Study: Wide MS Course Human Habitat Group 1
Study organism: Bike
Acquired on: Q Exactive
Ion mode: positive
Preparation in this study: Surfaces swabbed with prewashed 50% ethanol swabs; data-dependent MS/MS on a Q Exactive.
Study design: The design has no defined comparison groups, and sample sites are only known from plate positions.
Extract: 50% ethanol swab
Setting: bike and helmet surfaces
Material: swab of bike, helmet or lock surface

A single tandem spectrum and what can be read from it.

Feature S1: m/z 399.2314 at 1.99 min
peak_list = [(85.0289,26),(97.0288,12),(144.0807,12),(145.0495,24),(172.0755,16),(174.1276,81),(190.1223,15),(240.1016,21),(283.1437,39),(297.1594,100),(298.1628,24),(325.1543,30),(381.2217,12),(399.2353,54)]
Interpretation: Precursor loses H2O to 381.2217. Small ions: 174.1276 C12H16N+, 144.0807 C10H10N+, 97.0288 C5H5O2+, 85.0289 C4H5O2+.
